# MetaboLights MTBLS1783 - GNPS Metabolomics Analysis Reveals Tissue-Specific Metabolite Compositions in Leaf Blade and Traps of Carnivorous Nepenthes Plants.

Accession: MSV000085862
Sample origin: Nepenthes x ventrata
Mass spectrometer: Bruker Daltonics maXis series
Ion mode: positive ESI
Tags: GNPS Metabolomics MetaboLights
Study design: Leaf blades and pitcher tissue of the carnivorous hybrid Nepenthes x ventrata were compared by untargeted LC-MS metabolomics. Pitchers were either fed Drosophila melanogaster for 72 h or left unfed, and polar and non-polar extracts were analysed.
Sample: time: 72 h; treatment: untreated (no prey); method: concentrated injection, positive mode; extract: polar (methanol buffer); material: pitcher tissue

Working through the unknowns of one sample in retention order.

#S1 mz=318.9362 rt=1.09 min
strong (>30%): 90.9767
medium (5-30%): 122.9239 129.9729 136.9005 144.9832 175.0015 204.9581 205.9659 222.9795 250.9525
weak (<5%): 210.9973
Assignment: Reads as inorganic or metal-containing ion. A better scan would help confirm this. (p = 0.75)

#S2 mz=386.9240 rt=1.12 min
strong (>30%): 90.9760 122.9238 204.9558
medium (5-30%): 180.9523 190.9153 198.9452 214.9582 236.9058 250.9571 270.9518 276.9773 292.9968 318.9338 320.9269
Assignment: Reads as inorganic or metal-containing ion. (p = 0.80)

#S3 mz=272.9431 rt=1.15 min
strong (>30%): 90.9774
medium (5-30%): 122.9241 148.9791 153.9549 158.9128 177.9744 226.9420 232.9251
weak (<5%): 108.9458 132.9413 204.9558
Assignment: Reads as inorganic or metal-containing ion. (p = 0.80)

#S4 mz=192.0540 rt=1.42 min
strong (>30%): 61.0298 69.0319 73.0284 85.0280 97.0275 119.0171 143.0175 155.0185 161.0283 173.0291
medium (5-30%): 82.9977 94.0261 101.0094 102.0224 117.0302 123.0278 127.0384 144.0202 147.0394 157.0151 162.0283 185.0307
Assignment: Low-mass fragments fit 85.0280 C4H5O2+, 73.0284 C3H5O2+. No formula scored well. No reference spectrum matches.

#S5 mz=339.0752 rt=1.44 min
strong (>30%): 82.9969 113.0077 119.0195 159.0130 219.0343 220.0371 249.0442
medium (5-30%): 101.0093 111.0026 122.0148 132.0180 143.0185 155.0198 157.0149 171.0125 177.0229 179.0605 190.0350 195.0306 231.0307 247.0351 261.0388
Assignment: Precursor loses C6H10O5 to 177.0229, C6H12O6 to 159.0130. No formula scored well. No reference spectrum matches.

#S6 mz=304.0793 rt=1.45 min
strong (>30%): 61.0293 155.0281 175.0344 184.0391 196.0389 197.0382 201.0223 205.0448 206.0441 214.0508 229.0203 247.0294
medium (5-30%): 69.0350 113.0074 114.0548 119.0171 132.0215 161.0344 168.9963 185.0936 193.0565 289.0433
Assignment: Best ion formula, uncertain: C15H14NO6+. A better scan would help confirm this. Much of the strong signal is not assigned to this ion.

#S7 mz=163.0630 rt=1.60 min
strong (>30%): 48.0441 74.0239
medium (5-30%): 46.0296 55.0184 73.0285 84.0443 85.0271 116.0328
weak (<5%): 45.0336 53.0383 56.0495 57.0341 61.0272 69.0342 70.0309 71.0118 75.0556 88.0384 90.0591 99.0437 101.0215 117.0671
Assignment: Low-mass fragments fit 84.0443 C4H6NO+, 55.0184 C3H3O+. No formula scored well. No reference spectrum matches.

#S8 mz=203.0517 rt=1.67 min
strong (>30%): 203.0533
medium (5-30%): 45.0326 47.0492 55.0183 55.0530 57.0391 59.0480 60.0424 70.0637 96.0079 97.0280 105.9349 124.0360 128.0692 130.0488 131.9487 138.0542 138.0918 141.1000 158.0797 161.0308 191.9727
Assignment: Low-mass fragments fit 59.0480 C3H7O+, 47.0492 C2H7O+, 45.0326 C2H5O+. No formula scored well. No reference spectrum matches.

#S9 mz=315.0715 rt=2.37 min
strong (>30%): 153.0183 [C7H5O4+]
medium (5-30%): 53.0477 68.0490 69.0337 [C4H5O+] 73.0276 [C3H5O2+] 79.0182 [C5H3O+] 85.0281 [C4H5O2+] 91.0387 [C3H7O3+] 92.0473 94.0260 97.0284 [C5H5O2+] 107.0134 116.0714 125.0222 [C6H5O3+] 127.0369 136.0589 153.0555 154.0264 156.1001 171.0293 [C7H7O5+] 173.9469 204.0028
Assignment: Likely formula C13H14O9 ([M+H]+, ion C13H15O9+). A better scan would help confirm this. (p = 0.84)

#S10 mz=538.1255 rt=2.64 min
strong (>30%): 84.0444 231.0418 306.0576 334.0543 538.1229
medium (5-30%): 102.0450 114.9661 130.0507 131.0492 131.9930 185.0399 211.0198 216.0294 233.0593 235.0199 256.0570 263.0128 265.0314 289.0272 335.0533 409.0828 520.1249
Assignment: Precursor loses C5H7NO3 to 409.0828. Low-mass fragments fit 84.0444 C4H6NO+. Commonly read as 84.0444 (glutamate or glutamine fragment), though other structures fit. No formula scored well. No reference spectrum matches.

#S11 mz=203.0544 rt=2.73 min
strong (>30%): 55.0175 [C3H3O+] 59.0127 [C2H3O2+] 143.0325 [C6H7O4+ (C2H4O2 lost)]
medium (5-30%): 55.9353 72.0796 87.0427 [C4H7O2+] 88.0398 89.9343 90.9465 96.9604 105.0203 113.9647 115.0385 [C5H7O3+ (C3H4O3 lost)] 116.0724 125.9606 129.9531 144.0394 146.9620 148.9745 173.9604
weak (<5%): 47.0490 [C2H7O+] 118.9370
Assignment: Best ion formula, uncertain: C8H11O6+. (p = 0.79).
Ranked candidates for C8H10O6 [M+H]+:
3,5-dioxooctanedioic acid, O=C(O)CCC(=O)CC(=O)CC(=O)O (4%)
dimethyl 5-oxooxolane-2,3-dicarboxylate, COC(=O)C1CC(=O)OC1C(=O)OC (4%)
(4-acetyloxy-2,3-dioxobutyl) acetate, CC(=O)OCC(=O)C(=O)COC(C)=O (4%)
none of these (88%)

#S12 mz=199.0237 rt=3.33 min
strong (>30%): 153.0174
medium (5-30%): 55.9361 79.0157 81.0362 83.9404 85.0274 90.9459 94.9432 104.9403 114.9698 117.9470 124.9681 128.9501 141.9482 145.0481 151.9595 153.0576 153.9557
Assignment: Best ion formula, uncertain: C8H7O6+. Much of the strong signal is not assigned to this ion.

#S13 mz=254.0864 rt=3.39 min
strong (>30%): 159.0275 [C6H7O5+ (C2H9NO3 lost)]
medium (5-30%): 45.0329 [C2H5O+] 55.9080 57.0700 [C4H9+] 59.0497 [C3H7O+] 61.0277 [C2H5O2+] 71.0147 73.0277 [C3H5O2+] 83.0496 [C5H7O+] 97.9341 99.0451 101.0566 103.0381 [C4H7O3+] 110.9511 131.0323 219.0488 [C8H11O7+ (H2O + NH3 lost)]
weak (<5%): 187.0191 203.9668
Assignment: Best ion formula, uncertain: C8H16NO8+. A better scan would help confirm this. (p = 0.83)

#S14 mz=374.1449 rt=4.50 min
strong (>30%): 145.0291 [C9H5O2+] 177.0547 [C10H9O3+] 195.0644 [C10H11O4+]
medium (5-30%): 109.0290 [C6H5O2+] 109.0504 [C3H9O4+] 118.0359 123.0072 134.0355 [C8H6O2+•] 135.0163 140.9476 141.0162 145.0490 [C6H9O4+] 149.0591 [C9H9O2+] 167.0124 170.0161 171.0283 [C7H7O5+] 177.1078 178.0552 187.0257 195.0927 196.0773 197.0650 [C6H13O7+]
Assignment: Best ion formula, uncertain: C16H24NO9+. (p = 0.70)

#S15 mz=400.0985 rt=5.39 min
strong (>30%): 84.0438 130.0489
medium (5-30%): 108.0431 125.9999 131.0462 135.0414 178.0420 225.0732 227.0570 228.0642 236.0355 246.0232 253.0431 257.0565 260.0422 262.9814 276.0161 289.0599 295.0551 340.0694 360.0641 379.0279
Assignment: Low-mass fragments fit 84.0438 C4H6NO+. Commonly read as 84.0438 (glutamate or glutamine fragment), though other structures fit. No formula scored well. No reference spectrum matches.
